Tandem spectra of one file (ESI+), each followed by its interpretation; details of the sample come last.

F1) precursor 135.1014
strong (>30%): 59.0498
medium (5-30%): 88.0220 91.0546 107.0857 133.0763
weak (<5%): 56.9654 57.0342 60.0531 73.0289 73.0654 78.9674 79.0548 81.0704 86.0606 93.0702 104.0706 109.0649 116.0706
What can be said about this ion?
Fragments with one fitting formula: 59.0498 C3H7O+. No formula scored well. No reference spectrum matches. Eluted at 7.3 min.

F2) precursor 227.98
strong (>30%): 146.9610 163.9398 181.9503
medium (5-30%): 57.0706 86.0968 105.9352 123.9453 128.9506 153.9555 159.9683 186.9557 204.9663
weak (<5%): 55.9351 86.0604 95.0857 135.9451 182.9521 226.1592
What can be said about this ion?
Likely inorganic or metal-containing ion. Estimated probability 0.80. Eluted at 7.4 min.

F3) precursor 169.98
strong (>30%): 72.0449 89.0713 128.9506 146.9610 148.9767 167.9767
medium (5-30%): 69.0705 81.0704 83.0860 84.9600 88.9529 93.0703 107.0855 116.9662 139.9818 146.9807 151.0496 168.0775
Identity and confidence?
No formula scored well. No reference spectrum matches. Eluted at 7.4 min.

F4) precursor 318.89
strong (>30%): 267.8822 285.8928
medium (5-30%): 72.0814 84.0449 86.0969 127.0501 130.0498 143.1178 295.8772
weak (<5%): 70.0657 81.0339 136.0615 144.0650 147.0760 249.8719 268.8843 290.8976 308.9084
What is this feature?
Likely inorganic or metal-containing ion. Estimated probability 0.80. Eluted at 7.4 min.

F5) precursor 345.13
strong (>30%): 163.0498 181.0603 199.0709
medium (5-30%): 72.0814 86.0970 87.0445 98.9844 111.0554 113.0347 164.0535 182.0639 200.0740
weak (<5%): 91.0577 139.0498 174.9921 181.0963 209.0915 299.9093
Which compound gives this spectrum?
Fragments with one fitting formula: 113.0347 C4H5N2O2+, 111.0554 C5H7N2O+, 87.0445 C4H7O2+, 86.0970 C5H12N+, 72.0814 C4H10N+. No formula scored well. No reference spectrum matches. Eluted at 7.4 min.

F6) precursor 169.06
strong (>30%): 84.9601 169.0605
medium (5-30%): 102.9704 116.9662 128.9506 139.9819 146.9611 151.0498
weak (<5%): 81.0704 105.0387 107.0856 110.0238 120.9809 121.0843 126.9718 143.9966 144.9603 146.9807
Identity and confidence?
Fragments with one fitting formula: 110.0238 C5H4NO2+. No formula scored well. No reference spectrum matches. Eluted at 7.4 min.

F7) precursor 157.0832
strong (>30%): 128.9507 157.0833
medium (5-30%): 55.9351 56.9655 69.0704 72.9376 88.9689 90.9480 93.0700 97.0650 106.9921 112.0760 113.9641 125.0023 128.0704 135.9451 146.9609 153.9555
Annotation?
Fragments with one fitting formula: 112.0760 C6H10NO+. No formula scored well. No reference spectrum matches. Eluted at 7.4 min.

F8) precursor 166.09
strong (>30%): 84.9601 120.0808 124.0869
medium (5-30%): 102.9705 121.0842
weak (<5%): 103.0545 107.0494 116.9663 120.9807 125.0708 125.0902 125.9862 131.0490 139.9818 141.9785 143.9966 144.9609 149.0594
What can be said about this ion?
No formula scored well. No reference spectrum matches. Eluted at 7.4 min.

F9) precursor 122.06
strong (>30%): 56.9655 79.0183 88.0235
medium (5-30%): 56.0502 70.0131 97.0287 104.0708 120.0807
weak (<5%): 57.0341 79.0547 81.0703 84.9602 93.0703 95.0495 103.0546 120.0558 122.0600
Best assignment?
Fragments with one fitting formula: 79.0183 C5H3O+. No formula scored well. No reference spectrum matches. Eluted at 7.4 min.

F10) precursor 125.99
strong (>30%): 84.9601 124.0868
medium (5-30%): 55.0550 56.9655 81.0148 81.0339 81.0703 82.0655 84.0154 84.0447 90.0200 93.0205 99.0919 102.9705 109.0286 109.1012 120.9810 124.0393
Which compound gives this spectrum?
No formula scored well. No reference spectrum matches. Eluted at 7.4 min.

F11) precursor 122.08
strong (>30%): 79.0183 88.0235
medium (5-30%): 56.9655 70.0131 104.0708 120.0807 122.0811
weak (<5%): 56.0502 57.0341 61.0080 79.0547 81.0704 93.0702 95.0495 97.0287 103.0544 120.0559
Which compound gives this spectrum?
Fragments with one fitting formula: 104.0708 C4H10NO2+. No formula scored well. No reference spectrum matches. Eluted at 7.5 min.

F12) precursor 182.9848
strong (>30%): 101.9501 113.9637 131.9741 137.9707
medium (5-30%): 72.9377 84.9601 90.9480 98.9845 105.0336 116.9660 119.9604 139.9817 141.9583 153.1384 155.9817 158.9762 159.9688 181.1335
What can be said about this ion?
Likely inorganic or metal-containing ion. Estimated probability 0.80. Eluted at 7.5 min.

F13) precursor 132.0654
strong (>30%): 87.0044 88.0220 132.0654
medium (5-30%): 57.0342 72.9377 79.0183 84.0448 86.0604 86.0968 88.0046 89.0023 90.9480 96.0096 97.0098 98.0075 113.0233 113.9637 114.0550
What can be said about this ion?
Fragments with one fitting formula: 114.0550 C5H8NO2+, 86.0604 C4H8NO+, 84.0448 C4H6NO+, 57.0342 C3H5O+. No formula scored well. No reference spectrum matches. Eluted at 7.5 min.

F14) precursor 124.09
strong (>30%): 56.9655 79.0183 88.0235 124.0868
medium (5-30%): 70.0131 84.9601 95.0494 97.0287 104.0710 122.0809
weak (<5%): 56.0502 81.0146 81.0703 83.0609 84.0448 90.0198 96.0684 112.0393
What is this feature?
Fragments with one fitting formula: 95.0494 C6H7O+. No formula scored well. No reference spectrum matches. Eluted at 7.5 min.

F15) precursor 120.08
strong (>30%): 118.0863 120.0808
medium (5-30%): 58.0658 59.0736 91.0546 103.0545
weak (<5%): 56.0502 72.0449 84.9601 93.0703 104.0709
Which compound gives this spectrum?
Fragments with one fitting formula: 103.0545 C8H7+, 91.0546 C7H7+, 58.0658 C3H8N+. No formula scored well. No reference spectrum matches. Eluted at 7.5 min.

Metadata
Species: Nostoc punctiforme
MS platform: Q Exactive
Preparation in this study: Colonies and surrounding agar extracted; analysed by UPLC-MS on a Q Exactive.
Genotype: pks2 knockout
Strain: ATCC 29133 (PCC 73102)
Medium: BG110 agar (no nitrogen)
Extract: colony and surrounding agar
Data set: Nostoc punctiforme ATCC 29133
Accession: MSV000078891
